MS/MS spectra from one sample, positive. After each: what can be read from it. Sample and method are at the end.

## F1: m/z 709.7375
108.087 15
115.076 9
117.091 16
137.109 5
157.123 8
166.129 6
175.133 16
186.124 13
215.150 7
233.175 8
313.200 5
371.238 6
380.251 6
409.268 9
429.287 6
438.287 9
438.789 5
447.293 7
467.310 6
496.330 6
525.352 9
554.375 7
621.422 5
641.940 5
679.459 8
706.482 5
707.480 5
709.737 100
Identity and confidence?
By mass alone: 157.123 C9H17O2+, 115.076 C6H11O2+. No formula scored well. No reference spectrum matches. RT 463 s.

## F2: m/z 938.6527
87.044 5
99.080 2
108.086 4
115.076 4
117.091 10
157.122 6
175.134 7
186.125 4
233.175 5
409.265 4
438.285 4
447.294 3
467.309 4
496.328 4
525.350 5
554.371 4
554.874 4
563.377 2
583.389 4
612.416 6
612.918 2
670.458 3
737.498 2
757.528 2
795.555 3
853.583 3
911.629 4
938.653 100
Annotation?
By mass alone: 117.091 C6H13O2+, 115.076 C6H11O2+, 87.044 C4H7O2+. No formula scored well. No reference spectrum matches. RT 463 s.

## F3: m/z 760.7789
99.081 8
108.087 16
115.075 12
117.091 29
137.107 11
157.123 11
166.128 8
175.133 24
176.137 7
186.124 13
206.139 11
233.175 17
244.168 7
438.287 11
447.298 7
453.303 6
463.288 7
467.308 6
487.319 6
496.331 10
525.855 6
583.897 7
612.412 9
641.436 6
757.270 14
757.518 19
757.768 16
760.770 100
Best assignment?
By mass alone: 157.123 C9H17O2+, 137.107 C8H13N2+, 99.081 C6H11O+. No formula scored well. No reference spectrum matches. RT 464 s.

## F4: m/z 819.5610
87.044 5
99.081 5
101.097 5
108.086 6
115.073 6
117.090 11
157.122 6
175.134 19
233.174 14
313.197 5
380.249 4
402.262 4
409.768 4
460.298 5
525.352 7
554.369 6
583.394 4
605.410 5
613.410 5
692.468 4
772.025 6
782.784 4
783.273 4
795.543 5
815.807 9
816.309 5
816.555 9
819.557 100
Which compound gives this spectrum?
By mass alone: 101.097 C6H13O+, 99.081 C6H11O+, 87.044 C4H7O2+. No formula scored well. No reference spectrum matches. RT 464 s.

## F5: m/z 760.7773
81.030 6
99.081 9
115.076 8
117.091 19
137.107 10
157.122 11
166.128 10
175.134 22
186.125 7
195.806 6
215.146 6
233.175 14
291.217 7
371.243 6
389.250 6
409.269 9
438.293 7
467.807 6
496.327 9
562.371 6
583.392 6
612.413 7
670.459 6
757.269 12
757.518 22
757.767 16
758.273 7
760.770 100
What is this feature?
By mass alone: 137.107 C8H13N2+, 117.091 C6H13O2+, 115.076 C6H11O2+, 99.081 C6H11O+. No formula scored well. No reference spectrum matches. RT 465 s.

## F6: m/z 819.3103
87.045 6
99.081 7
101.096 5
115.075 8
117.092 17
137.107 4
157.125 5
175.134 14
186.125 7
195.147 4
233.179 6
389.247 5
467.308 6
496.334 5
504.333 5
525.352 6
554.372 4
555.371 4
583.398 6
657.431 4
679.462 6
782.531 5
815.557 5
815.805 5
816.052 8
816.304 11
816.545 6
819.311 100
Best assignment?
By mass alone: 137.107 C8H13N2+, 117.092 C6H13O2+, 115.075 C6H11O2+, 101.096 C6H13O+, 99.081 C6H11O+, 87.045 C4H7O2+. No formula scored well. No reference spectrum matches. RT 465 s.

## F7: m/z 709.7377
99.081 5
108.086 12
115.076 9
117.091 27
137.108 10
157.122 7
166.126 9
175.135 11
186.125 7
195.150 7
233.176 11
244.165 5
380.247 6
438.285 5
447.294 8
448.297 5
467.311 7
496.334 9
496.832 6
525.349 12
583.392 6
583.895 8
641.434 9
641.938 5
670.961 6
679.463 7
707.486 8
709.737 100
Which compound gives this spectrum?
By mass alone: 137.108 C8H13N2+, 99.081 C6H11O+. No formula scored well. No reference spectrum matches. RT 466 s.

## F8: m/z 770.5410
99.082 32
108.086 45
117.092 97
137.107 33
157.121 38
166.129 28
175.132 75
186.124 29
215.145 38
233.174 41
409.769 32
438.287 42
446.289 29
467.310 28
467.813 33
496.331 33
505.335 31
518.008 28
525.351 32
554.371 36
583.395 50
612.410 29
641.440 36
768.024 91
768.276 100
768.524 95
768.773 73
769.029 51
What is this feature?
By mass alone: 137.107 C8H13N2+, 117.092 C6H13O2+. No formula scored well. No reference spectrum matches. RT 467 s.

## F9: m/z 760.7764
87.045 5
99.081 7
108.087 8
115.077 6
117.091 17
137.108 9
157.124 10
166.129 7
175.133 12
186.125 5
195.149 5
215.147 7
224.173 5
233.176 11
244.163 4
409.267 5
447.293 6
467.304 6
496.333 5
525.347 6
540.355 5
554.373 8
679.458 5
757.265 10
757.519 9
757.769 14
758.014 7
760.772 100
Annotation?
By mass alone: 137.108 C8H13N2+, 117.091 C6H13O2+, 99.081 C6H11O+. No formula scored well. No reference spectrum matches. RT 468 s.

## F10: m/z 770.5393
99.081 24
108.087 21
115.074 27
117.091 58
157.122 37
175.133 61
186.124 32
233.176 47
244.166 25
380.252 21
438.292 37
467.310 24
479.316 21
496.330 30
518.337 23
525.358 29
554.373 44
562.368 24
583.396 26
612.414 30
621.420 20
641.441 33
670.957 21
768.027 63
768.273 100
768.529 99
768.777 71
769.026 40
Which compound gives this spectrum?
By mass alone: 99.081 C6H11O+. No formula scored well. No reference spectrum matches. RT 472 s.

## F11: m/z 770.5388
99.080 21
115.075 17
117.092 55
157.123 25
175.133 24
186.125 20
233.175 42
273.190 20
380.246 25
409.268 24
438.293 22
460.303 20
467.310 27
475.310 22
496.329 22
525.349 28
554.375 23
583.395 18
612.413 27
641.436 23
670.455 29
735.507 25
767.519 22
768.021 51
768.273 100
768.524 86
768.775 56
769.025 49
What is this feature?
By mass alone: 157.123 C9H17O2+, 117.092 C6H13O2+. No formula scored well. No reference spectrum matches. RT 477 s.

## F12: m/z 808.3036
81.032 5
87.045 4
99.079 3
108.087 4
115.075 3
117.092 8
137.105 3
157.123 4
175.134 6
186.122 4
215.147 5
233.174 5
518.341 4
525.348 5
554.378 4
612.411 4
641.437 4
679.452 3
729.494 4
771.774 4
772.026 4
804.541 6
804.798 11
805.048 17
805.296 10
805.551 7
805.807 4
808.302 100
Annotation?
By mass alone: 157.123 C9H17O2+, 117.092 C6H13O2+. No formula scored well. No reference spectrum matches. RT 478 s.

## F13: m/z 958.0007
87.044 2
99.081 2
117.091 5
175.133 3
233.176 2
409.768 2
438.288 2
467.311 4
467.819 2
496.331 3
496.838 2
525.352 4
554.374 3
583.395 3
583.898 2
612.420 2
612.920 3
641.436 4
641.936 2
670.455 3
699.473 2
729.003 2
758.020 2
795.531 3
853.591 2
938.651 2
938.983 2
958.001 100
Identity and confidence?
By mass alone: 117.091 C6H13O2+, 99.081 C6H11O+, 87.044 C4H7O2+. No formula scored well. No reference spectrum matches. RT 490 s.

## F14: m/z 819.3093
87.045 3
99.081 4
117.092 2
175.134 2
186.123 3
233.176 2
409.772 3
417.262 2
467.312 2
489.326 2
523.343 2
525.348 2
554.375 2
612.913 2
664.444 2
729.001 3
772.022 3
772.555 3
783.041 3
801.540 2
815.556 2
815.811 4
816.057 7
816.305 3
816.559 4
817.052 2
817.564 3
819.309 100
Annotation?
By mass alone: 117.092 C6H13O2+, 99.081 C6H11O+, 87.045 C4H7O2+. No formula scored well. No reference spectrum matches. RT 499 s.

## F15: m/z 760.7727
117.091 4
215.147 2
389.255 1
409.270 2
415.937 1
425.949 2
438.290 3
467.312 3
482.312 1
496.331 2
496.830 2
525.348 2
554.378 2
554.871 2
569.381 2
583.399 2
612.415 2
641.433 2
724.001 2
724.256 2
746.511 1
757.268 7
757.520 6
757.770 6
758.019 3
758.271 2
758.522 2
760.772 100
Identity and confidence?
By mass alone: 117.091 C6H13O2+. No formula scored well. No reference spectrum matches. RT 501 s.

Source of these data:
Sample origin: Escherichia coli
Mass spectrometer: impact HD
Preparation in this study: Dried culture extracted with methanol-water (4:1); UltiMate 3000 UPLC, Kinetex C18 1.7 um 50x2.1 mm column, Bruker maXis Impact Q-TOF, ESI positive mode.
Study design: An Akkermansia muciniphila biosynthetic gene cluster cloned in a vector (pCap05) was expressed in E. coli BL21. Extracts of BL21 cultures carrying the vector are compared with other cultures, the native Akkermansia, and media blanks to find the cluster's products.
This injection: extract: methanol-water (4:1)
Data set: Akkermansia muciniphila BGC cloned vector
